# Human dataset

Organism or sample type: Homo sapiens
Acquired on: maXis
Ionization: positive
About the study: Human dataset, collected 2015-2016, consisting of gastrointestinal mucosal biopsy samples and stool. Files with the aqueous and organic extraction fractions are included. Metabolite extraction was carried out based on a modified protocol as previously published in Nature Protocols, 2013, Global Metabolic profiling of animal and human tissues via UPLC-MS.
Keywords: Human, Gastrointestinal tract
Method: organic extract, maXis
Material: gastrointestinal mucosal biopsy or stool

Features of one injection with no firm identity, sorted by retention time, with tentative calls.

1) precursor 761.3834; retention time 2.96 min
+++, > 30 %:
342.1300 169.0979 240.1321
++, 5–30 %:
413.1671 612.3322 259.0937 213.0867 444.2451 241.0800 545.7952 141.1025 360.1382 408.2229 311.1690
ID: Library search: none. Formula: undetermined.

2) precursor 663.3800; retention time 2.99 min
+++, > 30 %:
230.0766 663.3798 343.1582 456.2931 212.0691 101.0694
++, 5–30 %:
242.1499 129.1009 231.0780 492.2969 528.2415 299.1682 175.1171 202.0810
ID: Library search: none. Formula: undetermined. By mass alone: 101.0694 C4H9N2O+.

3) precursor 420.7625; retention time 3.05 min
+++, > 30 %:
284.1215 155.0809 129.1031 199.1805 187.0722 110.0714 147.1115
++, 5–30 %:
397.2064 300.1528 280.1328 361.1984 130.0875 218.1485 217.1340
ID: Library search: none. Formula: undetermined. By mass alone: 147.1115 C6H15N2O2+, 129.1031 C6H13N2O+.

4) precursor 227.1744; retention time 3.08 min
+++, > 30 %:
114.0923 [C6H12NO+ (C6H11NO lost)]
++, 5–30 %:
170.0495 189.9235 173.9288 149.0002 139.0094 142.9841 107.0248 143.9663 163.9095 97.0643 [C6H9O+ (C6H14N2O lost)] 140.1239 184.9538 109.9662
ID: Best ion formula, uncertain: C12H23N2O2+.

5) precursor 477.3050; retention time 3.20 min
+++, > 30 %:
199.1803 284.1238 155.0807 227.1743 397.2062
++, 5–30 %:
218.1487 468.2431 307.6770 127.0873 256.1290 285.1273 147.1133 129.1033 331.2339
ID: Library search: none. Ranked ion formulas (unconfirmed): C25H41N4O5+, score 0.23. By mass alone: 127.0873 C6H11N2O+.

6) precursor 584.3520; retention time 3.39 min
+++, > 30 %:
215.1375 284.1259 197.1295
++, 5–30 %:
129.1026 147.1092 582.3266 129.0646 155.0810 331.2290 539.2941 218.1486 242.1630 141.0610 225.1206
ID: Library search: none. Formula: undetermined. Losses from the precursor: C2H7N to 539.2941. By mass alone: 129.1026 C6H13N2O+.

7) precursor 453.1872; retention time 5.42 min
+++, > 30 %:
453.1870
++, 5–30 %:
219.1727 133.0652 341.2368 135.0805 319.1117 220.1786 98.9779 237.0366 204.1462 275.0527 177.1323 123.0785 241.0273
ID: Best ion formula, uncertain: C24H30NaO7+.

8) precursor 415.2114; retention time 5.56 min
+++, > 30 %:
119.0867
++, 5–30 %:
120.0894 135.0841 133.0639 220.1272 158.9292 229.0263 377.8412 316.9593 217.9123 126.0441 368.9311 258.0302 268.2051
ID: Ion C24H31O6+, likely [M+H]+ of C24H30O6; structure open.

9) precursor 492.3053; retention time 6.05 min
+++, > 30 %:
184.0718
++, 5–30 %:
253.1645 348.1566 [C15H27NO6P+ (C9H20O lost)] 245.0513 185.0749 456.8875 409.2202 313.9278 315.1632 465.1346 258.9732 125.0007 [C2H6O4P+] 163.0139 [C5H8O4P+] 361.2749 [C23H37O3+ (CH10NO4P lost)]
ID: Tentatively the lipid LPC 16:2 (C24H46NO7P, [M+H]+).

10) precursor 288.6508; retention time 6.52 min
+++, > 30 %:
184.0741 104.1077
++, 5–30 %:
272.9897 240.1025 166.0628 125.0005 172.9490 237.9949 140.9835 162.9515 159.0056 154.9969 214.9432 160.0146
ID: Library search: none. Formula: undetermined.

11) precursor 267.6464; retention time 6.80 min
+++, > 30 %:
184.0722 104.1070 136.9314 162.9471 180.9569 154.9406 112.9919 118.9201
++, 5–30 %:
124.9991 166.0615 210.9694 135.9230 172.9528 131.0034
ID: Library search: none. Formula: undetermined.

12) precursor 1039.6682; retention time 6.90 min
+++, > 30 %:
518.3176 544.3355 459.2486 104.1067 [C5H14NO+] 485.2643
++, 5–30 %:
519.3256 545.3375 184.0728 1039.6760 [precursor] 522.3552 146.9829 [C4H4O4P+] 460.2498 520.3283 486.2649
ID: Best ion formula, uncertain: C52H101N2O14P2+. Another ion of the same compound would help confirm this.

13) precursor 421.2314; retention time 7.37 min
+++, > 30 %:
421.2310 [precursor] 321.1414 [C12H27NaO6P+ (C6H12O lost)] 221.0546 [C6H15NaO5P+] 146.9804 [C2H5NaO4P+]
++, 5–30 %:
322.1454 203.0442 [C6H13NaO4P+] 419.1828 222.0547 378.1418 381.1081 250.1810 376.3173 228.9151 239.0478
ID: [M+Na]+ of C18H39O7P; best candidate, uncertain: Tri(butoxyethyl)phosphate, CCCCOCCOP(=O)(OCCOCCCC)OCCOCCCC. Class: Organic phosphoric acids and derivatives.
Ranked candidates for C18H39O7P [M+Na]+: 0.61 Tri(butoxyethyl)phosphate, CCCCOCCOP(=O)(OCCOCCCC)OCCOCCCC | 0.39 none of these

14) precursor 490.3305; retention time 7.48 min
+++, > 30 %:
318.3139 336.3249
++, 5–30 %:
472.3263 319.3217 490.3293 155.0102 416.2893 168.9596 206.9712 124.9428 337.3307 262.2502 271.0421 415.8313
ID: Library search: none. Formula: undetermined.

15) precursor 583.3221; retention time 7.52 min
+++, > 30 %:
155.0096 [C3H8O5P+] 341.3024 [C21H41O3+]
++, 5–30 %:
495.2382 [C22H40O10P+ (C5H12O lost)] 98.9843 [H4O4P+] 285.9606 267.2663 [C18H35O+] 184.0733 342.3026 290.9338 477.2260 213.9608 243.0268 459.2188 95.0830
ID: Best ion formula, uncertain: C27H52O11P+.

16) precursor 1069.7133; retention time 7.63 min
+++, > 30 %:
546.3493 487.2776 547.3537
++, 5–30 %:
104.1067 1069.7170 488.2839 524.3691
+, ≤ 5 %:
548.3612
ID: Ion formula C52H108N2NaO14P2+; adduct and structure open. Some main peaks are unassigned, so the spectrum may be mixed.

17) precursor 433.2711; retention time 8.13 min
+++, > 30 %:
169.0247 [C4H10O5P+] 113.0003 [CH6O4P+]
++, 5–30 %:
135.1116 339.2209 149.1388 349.0076 294.1060 349.2009 321.2071 224.9328 170.0302 257.8472 223.9162 155.0103 [C3H8O5P+]
ID: Best ion formula, uncertain: C22H42O6P+.
Ranked candidates for C22H41O6P [M+H]+: 0.14 CCCCCCCCC=CCCCCCCCC(=O)OCC1COP(=O)(OC)O1 | 0.86 none of these

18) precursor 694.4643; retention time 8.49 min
+++, > 30 %:
184.0739
++, 5–30 %:
185.0616 691.3616 591.8550 209.1112 575.2022 361.2232 546.7526 478.3238 [C24H49NO6P+] 555.7286 622.0258 339.0313 453.2465 518.0955
ID: Tentatively the lipid PS 29:0 (C35H68NO10P, [M+H]+).

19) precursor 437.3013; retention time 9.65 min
+++, > 30 %:
113.0006 [CH6O4P+] 169.0262 [C4H10O5P+]
++, 5–30 %:
235.0498 287.0439 325.7988 139.0169 269.1053 295.2010 [C14H32O4P+ (C8H14O2 lost)] 97.0607 137.1391 336.2228 155.0368 309.2110 299.1145
ID: Best ion formula, uncertain: C22H46O6P+.

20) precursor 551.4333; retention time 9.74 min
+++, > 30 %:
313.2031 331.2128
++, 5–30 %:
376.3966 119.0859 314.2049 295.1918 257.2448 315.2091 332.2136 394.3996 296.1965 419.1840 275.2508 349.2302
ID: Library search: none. Formula: undetermined. By mass alone: 119.0859 C9H11+.

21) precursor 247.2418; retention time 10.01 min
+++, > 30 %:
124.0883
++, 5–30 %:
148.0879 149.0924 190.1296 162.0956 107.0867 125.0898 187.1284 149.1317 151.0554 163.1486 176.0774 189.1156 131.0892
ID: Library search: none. Formula: undetermined. By mass alone: 163.1486 C12H19+.

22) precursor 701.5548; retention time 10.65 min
+++, > 30 %:
184.0726
++, 5–30 %:
659.2859 339.2781 660.2982 492.1941 303.8275 576.9977 184.1060 699.5010 313.2728 [C19H37O3+] 500.8192 701.5447 125.0021 366.6901
ID: Likely the lipid SM 34:2;O2 (C39H77N2O6P, [M+H]+).

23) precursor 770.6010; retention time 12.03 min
+++, > 30 %:
184.0729
++, 5–30 %:
770.6031 [precursor] 768.5777 563.5523 [C41H71+] 185.0786 710.5207 564.5363 [C36H70NO3+] 709.5184 97.1035 109.1039 318.2941 268.2986 [C18H38N+] 98.1023 189.0086
ID: Best ion formula, uncertain: C44H85NO7P+.

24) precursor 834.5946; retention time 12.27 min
+++, > 30 %:
184.0741
++, 5–30 %:
185.0769 747.4868 146.9845 [C4H4O4P+] 832.5757 776.5812 222.0923 [C15H12NO+] 647.5951 [C42H79O4+ (C6H6NO4P lost)] 649.6152 [C42H81O4+ (C6H4NO4P lost)] 652.6241 654.6165 [C44H80NO2+ (C4H5O6P lost)] 186.0733 464.2320 778.6073 [C46H85NO6P+ (C2O2 lost)]
ID: Ion C48H85NO8P+, likely [M+H]+ of C48H84NO8P; structure open. Class: Glycerophospholipids.

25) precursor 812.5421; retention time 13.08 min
+++, > 30 %:
184.0721 605.5482 [C39H73O4+] 146.9844 [C4H4O4P+]
++, 5–30 %:
207.9982 [C5H7NO6P+] 627.5273 185.0787 [C9H13O4+] 125.0023 628.5381 [C37H75NO4P+ (C7H4O6 lost)] 810.5810 751.5236 [C43H76O8P+ (CH3NO2 lost)] 190.9051 467.2529 [C25H40O6P+] 629.5362 476.1699 [C20H31NO10P+]
ID: Likely the lipid PS 38:4 (C44H78NO10P, [M+H]+).

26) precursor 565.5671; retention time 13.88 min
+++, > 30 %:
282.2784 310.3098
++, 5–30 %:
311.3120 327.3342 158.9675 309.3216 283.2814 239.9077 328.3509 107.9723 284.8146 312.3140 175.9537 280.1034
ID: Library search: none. Ranked ion formulas (unconfirmed): C36H73N2O2+, score 0.13.
